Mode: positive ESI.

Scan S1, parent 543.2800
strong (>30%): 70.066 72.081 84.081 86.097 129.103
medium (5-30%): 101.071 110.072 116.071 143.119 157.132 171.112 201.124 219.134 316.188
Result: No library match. No confident formula. Small ions: 143.119 C7H15N2O+, 116.071 C5H10NO2+, 110.072 C5H8N3+, 101.071 C4H9N2O+, 86.097 C5H12N+, 84.081 C5H10N+, 72.081 C4H10N+, 70.066 C4H8N+. Retention time: 1.7 min.

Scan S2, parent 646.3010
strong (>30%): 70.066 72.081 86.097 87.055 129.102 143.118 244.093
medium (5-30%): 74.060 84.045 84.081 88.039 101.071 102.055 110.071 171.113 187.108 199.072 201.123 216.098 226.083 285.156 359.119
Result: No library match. No confident formula. Small ions: 171.113 C8H15N2O2+, 143.118 C7H15N2O+, 110.071 C5H8N3+, 102.055 C4H8NO2+, 101.071 C4H9N2O+, 88.039 C3H6NO2+, 87.055 C3H7N2O+, 86.097 C5H12N+, 84.081 C5H10N+, 84.045 C4H6NO+, 74.060 C3H8NO+, 72.081 C4H10N+, 70.066 C4H8N+. Retention time: 2.2 min.

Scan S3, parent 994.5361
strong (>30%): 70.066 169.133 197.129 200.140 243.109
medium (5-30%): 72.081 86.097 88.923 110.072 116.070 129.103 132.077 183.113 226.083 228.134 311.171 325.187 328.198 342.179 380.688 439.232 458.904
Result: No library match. No confident formula. Small ions: 116.070 C5H10NO2+, 110.072 C5H8N3+, 86.097 C5H12N+, 72.081 C4H10N+, 70.066 C4H8N+. Retention time: 2.6 min.

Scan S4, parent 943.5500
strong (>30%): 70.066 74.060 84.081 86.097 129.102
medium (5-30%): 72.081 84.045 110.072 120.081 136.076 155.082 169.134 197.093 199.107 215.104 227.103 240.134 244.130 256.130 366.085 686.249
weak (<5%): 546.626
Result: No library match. No confident formula. Small ions: 169.134 C9H17N2O+, 155.082 C7H11N2O2+, 136.076 C8H10NO+, 120.081 C8H10N+, 86.097 C5H12N+, 84.081 C5H10N+, 84.045 C4H6NO+, 74.060 C3H8NO+, 72.081 C4H10N+, 70.066 C4H8N+. Retention time: 3.3 min.

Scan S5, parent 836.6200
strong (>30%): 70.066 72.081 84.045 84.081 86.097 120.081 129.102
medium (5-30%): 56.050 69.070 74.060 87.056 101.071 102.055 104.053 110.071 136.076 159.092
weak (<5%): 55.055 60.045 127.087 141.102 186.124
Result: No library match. No confident formula. Small ions: 159.092 C10H11N2+, 120.081 C8H10N+, 110.071 C5H8N3+, 102.055 C4H8NO2+, 101.071 C4H9N2O+, 87.056 C3H7N2O+, 86.097 C5H12N+, 84.081 C5H10N+, 84.045 C4H6NO+, 74.060 C3H8NO+, 72.081 C4H10N+, 70.066 C4H8N+, 69.070 C5H9+, 56.050 C3H6N+. Retention time: 4.4 min.

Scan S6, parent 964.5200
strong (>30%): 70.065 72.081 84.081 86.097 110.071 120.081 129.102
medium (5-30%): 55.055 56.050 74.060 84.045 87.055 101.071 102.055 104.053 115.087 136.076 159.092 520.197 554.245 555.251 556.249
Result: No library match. No confident formula. Small ions: 159.092 C10H11N2+, 136.076 C8H10NO+, 120.081 C8H10N+, 115.087 C5H11N2O+, 110.071 C5H8N3+, 102.055 C4H8NO2+, 101.071 C4H9N2O+, 87.055 C3H7N2O+, 86.097 C5H12N+, 84.081 C5H10N+, 84.045 C4H6NO+, 74.060 C3H8NO+, 72.081 C4H10N+, 70.065 C4H8N+, 56.050 C3H6N+, 55.055 C4H7+. Retention time: 4.7 min.

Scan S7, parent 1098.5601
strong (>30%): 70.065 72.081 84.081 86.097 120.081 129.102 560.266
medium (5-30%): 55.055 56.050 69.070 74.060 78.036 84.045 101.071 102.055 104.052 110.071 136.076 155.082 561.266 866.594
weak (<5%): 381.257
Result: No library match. No confident formula. Small ions: 155.082 C7H11N2O2+, 136.076 C8H10NO+, 120.081 C8H10N+, 110.071 C5H8N3+, 102.055 C4H8NO2+, 101.071 C4H9N2O+, 86.097 C5H12N+, 84.081 C5H10N+, 84.045 C4H6NO+, 74.060 C3H8NO+, 72.081 C4H10N+, 70.065 C4H8N+, 69.070 C5H9+, 56.050 C3H6N+, 55.055 C4H7+. Retention time: 4.8 min.

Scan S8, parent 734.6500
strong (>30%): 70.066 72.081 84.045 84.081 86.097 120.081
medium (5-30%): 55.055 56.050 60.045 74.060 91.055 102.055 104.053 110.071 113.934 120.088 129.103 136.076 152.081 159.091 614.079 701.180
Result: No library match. No confident formula. Small ions: 159.091 C10H11N2+, 136.076 C8H10NO+, 120.081 C8H10N+, 110.071 C5H8N3+, 102.055 C4H8NO2+, 91.055 C7H7+, 86.097 C5H12N+, 84.081 C5H10N+, 84.045 C4H6NO+, 74.060 C3H8NO+, 72.081 C4H10N+, 70.066 C4H8N+, 60.045 C2H6NO+, 56.050 C3H6N+, 55.055 C4H7+. Retention time: 5.2 min.

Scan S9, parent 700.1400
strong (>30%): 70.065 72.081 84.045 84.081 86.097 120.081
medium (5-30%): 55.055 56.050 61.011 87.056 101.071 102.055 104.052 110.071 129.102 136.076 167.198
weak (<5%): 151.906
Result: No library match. No confident formula. Small ions: 136.076 C8H10NO+, 120.081 C8H10N+, 110.071 C5H8N3+, 102.055 C4H8NO2+, 101.071 C4H9N2O+, 87.056 C3H7N2O+, 86.097 C5H12N+, 84.081 C5H10N+, 84.045 C4H6NO+, 72.081 C4H10N+, 70.065 C4H8N+, 56.050 C3H6N+, 55.055 C4H7+. Retention time: 5.5 min.

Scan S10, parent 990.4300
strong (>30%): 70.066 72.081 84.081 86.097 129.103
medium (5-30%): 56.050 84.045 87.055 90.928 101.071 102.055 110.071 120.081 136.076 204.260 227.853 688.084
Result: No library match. No confident formula. Small ions: 136.076 C8H10NO+, 120.081 C8H10N+, 110.071 C5H8N3+, 102.055 C4H8NO2+, 101.071 C4H9N2O+, 87.055 C3H7N2O+, 86.097 C5H12N+, 84.081 C5H10N+, 84.045 C4H6NO+, 72.081 C4H10N+, 70.066 C4H8N+, 56.050 C3H6N+. Retention time: 5.6 min.

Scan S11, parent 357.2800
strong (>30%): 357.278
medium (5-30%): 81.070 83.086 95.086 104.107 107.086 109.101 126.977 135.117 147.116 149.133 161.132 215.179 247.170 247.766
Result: Tentative composition C24H37O2+. Retention time: 6.4 min.
Fragment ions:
81.070 C6H9+
83.086 C6H11+
95.086 C7H11+
107.086 C8H11+
109.101 C8H13+
135.117 C10H15+
147.116 C11H15+
149.133 C11H17+
161.132 C12H17+
215.179 C16H23+
247.170 C16H23O2+
357.278 precursor

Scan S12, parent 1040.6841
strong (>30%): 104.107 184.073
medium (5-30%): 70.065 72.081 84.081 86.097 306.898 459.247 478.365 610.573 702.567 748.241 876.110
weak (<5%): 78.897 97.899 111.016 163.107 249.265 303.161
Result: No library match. No confident formula. Small ions: 104.107 C5H14NO+, 86.097 C5H12N+, 84.081 C5H10N+, 72.081 C4H10N+, 70.065 C4H8N+. Retention time: 6.5 min.

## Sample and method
Source: Mus musculus
Mass spectrometer: Q Exactive
Sample metadata: method: reverse phase C18, positive ESI, Q Exactive; extract: methanol-water (1:1); material: duodenum
Dataset: ABX 3D Mouse Plates 1-16
MassIVE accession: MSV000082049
